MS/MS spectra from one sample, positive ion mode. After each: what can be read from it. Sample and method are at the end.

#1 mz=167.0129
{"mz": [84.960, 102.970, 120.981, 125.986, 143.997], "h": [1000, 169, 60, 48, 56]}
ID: Reads as inorganic or metal-containing ion. RT = 0.6 min

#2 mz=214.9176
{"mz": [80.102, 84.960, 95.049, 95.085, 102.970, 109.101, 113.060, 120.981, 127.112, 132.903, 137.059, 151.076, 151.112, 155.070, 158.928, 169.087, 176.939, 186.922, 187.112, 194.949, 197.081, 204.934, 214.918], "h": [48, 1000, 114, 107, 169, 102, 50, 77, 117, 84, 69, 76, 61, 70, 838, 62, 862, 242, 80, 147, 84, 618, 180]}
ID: Reads as inorganic or metal-containing ion. RT = 0.6 min

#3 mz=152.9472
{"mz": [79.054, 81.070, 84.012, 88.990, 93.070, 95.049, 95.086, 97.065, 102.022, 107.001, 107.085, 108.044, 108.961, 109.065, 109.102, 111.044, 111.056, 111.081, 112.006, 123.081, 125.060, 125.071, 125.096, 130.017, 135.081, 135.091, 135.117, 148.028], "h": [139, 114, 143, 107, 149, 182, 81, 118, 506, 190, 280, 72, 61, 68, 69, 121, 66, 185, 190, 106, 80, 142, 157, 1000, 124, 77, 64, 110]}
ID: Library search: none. No formula scored well. RT = 0.6 min

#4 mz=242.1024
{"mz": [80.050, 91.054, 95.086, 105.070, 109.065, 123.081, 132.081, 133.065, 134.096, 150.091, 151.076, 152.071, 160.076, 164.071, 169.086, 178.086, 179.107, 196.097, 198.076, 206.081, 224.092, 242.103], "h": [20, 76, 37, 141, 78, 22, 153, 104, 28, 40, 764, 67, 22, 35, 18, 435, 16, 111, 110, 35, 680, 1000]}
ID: [M+H]+ of C11H15NO5; best candidate, uncertain: CC(=CC=O)C1CNC(C(=O)O)C1CC(=O)O. Class: Carboxylic acids and derivatives. RT = 1.0 min.
Structure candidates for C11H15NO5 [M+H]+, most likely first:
- 0.51 CC(=CC=O)C1CNC(C(=O)O)C1CC(=O)O
- 0.49 none of these
Annotated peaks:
- 242.103 C11H16NO5+ precursor
- 224.092 C11H14NO4+
- 206.081 C11H12NO3+
- 198.076 C9H12NO4+
- 196.097 C10H14NO3+
- 178.086 C10H12NO2+
- 164.071 C9H10NO2+
- 152.071 C8H10NO2+
- 151.076 C9H11O2+
- 150.091 C9H12NO+
- 133.065 C9H9O+
- 132.081 C9H10N+
- 109.065 C7H9O+
- 105.070 C8H9+
- 95.086 C7H11+
- 91.054 C7H7+

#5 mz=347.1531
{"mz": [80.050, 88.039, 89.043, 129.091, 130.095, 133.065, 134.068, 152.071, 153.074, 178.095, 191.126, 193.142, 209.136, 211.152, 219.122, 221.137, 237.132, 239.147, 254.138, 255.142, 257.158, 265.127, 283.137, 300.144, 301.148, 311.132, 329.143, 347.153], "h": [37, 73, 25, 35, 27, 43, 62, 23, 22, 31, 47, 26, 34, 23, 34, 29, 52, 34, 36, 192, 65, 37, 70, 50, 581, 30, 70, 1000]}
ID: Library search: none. No formula scored well. Losses from the precursor: H2O to 329.143, CH2O2 to 301.148, CH2O2 + H2O to 283.137. Small ions: 129.091 C7H13O2+, 88.039 C3H6NO2+, 80.050 C5H6N+. RT = 1.0 min

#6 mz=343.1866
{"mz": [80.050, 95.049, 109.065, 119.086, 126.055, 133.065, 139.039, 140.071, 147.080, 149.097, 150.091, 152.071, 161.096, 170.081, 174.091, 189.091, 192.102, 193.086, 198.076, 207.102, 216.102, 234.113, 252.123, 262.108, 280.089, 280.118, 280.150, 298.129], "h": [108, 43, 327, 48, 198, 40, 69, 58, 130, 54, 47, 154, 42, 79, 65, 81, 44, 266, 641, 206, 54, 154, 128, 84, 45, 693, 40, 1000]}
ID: Best ion formula, uncertain: C16H27N2O6+. RT = 1.0 min.
Annotated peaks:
- 298.129 C14H20NO6+
- 280.118 C14H18NO5+
- 262.108 C14H16NO4+
- 252.123 C13H18NO4+
- 234.113 C13H16NO3+
- 216.102 C13H14NO2+
- 207.102 C12H15O3+
- 198.076 C9H12NO4+
- 193.086 C11H13O3+
- 192.102 C11H14NO2+
- 174.091 C11H12NO+
- 170.081 C8H12NO3+
- 161.096 C11H13O+
- 152.071 C8H10NO2+
- 150.091 C9H12NO+
- 149.097 C10H13O+
- 147.080 C10H11O+
- 140.071 C7H10NO2+
- 139.039 C7H7O3+
- 133.065 C9H9O+
- 126.055 C6H8NO2+
- 119.086 C9H11+
- 109.065 C7H9O+
- 95.049 C6H7O+
- 80.050 C5H6N+

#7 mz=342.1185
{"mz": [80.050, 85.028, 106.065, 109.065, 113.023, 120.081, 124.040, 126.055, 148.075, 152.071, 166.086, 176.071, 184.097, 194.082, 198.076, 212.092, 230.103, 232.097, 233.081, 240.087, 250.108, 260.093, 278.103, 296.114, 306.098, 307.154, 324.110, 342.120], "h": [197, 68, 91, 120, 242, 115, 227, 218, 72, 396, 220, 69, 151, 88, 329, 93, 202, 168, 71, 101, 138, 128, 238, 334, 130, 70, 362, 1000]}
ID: C15H20NO8+; most likely C15H19NO8 as [M+H]+. No structure assigned. RT = 1.1 min.
Annotated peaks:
- 342.120 C15H20NO8+ precursor
- 306.098 C15H16NO6+
- 296.114 C14H18NO6+
- 278.103 C14H16NO5+
- 260.093 C14H14NO4+
- 250.108 C13H16NO4+
- 240.087 C11H14NO5+
- 233.081 C13H13O4+
- 232.097 C13H14NO3+
- 230.103 C10H16NO5+
- 212.092 C10H14NO4+
- 198.076 C9H12NO4+
- 194.082 C10H12NO3+
- 184.097 C9H14NO3+
- 176.071 C10H10NO2+
- 166.086 C9H12NO2+
- 152.071 C8H10NO2+
- 148.075 C9H10NO+
- 126.055 C6H8NO2+
- 124.040 C6H6NO2+
- 120.081 C8H10N+
- 113.023 C5H5O3+
- 109.065 C7H9O+
- 106.065 C7H8N+
- 85.028 C4H5O2+
- 80.050 C5H6N+

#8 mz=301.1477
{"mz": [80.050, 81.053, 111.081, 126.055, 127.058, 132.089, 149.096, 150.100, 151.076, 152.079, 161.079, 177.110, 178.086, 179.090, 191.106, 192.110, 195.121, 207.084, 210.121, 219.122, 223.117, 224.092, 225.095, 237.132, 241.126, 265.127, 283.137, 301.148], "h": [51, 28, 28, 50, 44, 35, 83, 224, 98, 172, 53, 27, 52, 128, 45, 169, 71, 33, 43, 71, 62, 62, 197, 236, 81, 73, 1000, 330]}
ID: Ion formula C14H22NO6+; adduct and structure open. The selected precursor is its M+1 isotope peak. RT = 1.2 min

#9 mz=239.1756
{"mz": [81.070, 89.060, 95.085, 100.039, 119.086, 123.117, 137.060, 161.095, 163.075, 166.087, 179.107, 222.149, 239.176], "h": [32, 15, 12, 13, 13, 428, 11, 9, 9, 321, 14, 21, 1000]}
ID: [M+H]+ of C13H22N2O2; best candidate, uncertain: 1-(2,2,6,6-tetramethylpiperidin-4-yl)pyrrolidine-2,5-dione, CC1(C)CC(N2C(=O)CCC2=O)CC(C)(C)N1. RT = 1.4 min.
Structure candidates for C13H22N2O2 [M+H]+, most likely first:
- 0.52 1-(2,2,6,6-tetramethylpiperidin-4-yl)pyrrolidine-2,5-dione, CC1(C)CC(N2C(=O)CCC2=O)CC(C)(C)N1
- 0.48 none of these
Annotated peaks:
- 239.176 C13H23N2O2+ precursor
- 222.149 C13H20NO2+
- 166.087 C9H12NO2+
- 123.117 C9H15+
- 81.070 C6H9+

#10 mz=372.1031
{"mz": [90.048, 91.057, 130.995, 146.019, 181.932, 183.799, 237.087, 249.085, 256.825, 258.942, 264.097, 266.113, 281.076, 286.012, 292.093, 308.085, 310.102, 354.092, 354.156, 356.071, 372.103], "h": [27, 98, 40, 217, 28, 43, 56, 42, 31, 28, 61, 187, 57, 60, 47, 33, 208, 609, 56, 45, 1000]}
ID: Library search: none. Ranked ion formulas (unconfirmed): C10H24NNaO10P+ (score 0.38, explains 67%). Losses from the precursor: H2O to 354.092. RT = 1.9 min

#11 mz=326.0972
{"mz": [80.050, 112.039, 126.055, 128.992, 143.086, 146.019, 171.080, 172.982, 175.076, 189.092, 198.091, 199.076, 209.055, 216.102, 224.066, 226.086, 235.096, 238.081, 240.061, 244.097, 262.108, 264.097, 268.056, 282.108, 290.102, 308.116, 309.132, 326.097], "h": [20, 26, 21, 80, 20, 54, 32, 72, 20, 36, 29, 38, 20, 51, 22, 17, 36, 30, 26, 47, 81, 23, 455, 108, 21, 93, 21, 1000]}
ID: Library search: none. No formula scored well. Losses from the precursor: CO2 to 282.108. Small ions: 112.039 C5H6NO2+. RT = 1.9 min

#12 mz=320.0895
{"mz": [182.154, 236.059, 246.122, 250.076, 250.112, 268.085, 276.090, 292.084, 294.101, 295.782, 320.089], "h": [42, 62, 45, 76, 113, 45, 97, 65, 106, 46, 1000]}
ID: Ion formula C14H19KNO5+; adduct and structure open. Another ion of the same compound would help confirm this. RT = 2.0 min

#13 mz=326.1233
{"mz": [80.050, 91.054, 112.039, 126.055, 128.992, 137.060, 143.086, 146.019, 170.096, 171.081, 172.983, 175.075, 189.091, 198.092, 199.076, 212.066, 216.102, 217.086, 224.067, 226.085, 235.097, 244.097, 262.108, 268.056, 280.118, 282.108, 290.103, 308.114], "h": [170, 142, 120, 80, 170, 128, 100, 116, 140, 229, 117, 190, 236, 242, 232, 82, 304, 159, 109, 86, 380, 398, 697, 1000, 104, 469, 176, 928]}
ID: C15H20NO7+; most likely C15H19NO7 as [M+H]+. No structure assigned. RT = 2.0 min.
Annotated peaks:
- 308.114 C15H18NO6+
- 290.103 C15H16NO5+
- 280.118 C14H18NO5+
- 262.108 C14H16NO4+
- 244.097 C14H14NO3+
- 235.097 C13H15O4+
- 217.086 C13H13O3+
- 216.102 C13H14NO2+
- 199.076 C13H11O2+
- 198.092 C13H12NO+
- 189.091 C12H13O2+
- 175.075 C11H11O2+
- 171.081 C12H11O+
- 170.096 C12H12N+
- 143.086 C11H11+
- 137.060 C8H9O2+
- 126.055 C6H8NO2+
- 112.039 C5H6NO2+
- 91.054 C7H7+
- 80.050 C5H6N+

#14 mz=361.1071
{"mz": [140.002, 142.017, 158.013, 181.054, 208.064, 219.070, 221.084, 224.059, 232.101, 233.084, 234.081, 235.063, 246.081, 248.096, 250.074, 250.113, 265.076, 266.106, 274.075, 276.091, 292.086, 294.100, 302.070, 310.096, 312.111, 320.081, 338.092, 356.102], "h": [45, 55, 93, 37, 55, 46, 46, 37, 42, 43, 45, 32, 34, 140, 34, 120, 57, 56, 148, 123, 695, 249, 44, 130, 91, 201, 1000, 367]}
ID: Reads as metal adduct ion. RT = 2.1 min

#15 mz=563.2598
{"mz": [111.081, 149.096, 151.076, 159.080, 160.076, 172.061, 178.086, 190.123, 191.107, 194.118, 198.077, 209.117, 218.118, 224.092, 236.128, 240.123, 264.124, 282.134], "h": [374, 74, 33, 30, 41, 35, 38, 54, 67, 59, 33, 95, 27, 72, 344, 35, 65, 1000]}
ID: Best ion formula, uncertain: C28H39N2O10+. RT = 2.1 min.
Annotated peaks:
- 282.134 C14H20NO5+
- 264.124 C14H18NO4+
- 236.128 C13H18NO3+
- 224.092 C11H14NO4+
- 209.117 C12H17O3+
- 194.118 C11H16NO2+
- 191.107 C12H15O2+
- 190.123 C12H16NO+
- 160.076 C10H10NO+
- 149.096 C10H13O+
- 111.081 C7H11O+

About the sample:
Acquired on: Q Exactive
This injection: material: dainic acid A; method: Q Exactive; run type: standard
Data set: 220420 EcoHABMBARI0421 EnvMetabOrbi
Accession: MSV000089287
